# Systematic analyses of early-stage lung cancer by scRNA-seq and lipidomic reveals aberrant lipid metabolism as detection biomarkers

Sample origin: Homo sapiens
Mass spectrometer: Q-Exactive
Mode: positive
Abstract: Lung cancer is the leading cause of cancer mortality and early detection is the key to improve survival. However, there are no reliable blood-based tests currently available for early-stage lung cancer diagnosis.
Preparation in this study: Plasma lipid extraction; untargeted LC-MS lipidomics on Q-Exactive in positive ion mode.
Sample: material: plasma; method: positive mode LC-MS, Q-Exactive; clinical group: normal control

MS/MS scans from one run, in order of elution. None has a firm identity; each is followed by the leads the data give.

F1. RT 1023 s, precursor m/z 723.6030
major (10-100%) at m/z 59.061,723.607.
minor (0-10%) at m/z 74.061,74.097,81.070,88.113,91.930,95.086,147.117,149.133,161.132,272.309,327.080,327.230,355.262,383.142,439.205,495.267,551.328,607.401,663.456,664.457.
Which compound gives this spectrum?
Best ion formula, uncertain: C49H80NaO2+.

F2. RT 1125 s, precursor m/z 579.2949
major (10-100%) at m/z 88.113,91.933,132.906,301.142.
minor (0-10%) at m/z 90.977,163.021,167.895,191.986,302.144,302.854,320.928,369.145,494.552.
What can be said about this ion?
Best ion formula, uncertain: C32H44NaO8+. This scan alone may not settle the call.
Peak formulas, by exact mass: 163.021 C3H8NaO6+ | 301.142 C16H22NaO4+

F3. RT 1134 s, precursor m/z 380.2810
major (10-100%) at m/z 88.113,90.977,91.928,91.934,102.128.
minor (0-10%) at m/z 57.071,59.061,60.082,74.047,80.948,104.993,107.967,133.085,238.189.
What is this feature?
By mass alone: 102.128 C6H16N+, 88.113 C5H14N+, 59.061 C2H7N2+.
